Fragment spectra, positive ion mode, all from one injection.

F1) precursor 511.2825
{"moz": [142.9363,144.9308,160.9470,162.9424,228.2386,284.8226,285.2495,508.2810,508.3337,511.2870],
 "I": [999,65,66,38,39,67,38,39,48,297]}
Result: Tentative composition C34H39O4+. Possibly formed in the source. Much of the strong signal is not assigned to this ion. Retention time: 13.4 min.

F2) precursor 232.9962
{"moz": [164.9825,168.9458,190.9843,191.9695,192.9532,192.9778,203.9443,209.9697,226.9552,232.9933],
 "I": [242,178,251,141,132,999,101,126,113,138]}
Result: Reads as inorganic or metal-containing ion. Estimated probability 0.65. Retention time: 14.9 min.

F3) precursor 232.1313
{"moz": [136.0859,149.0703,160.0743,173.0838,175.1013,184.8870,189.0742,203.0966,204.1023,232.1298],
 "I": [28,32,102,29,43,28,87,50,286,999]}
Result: Unknown. Retention time: 13.0 min.

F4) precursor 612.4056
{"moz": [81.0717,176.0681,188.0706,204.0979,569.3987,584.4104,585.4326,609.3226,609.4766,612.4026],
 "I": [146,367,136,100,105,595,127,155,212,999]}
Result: Precursor loses CO to 584.4104, HNCO to 569.3987. Retention time: 13.2 min.

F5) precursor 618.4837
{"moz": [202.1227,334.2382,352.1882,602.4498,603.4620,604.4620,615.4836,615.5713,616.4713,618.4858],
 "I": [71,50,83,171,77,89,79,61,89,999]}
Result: No annotation. Retention time: 13.0 min.

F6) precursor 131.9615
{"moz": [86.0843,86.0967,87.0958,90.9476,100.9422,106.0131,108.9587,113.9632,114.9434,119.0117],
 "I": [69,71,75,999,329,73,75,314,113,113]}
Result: Reads as inorganic or metal-containing ion. Estimated probability 0.65. Retention time: 15.0 min.

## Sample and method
Organism: Mus musculus
Acquired on: maXis
Study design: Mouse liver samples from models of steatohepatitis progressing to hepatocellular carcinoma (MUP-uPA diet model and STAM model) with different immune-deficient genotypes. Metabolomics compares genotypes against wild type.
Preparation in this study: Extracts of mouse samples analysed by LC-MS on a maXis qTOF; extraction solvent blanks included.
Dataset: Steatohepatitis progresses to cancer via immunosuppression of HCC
Tags: HCC, NAFLD, NASH
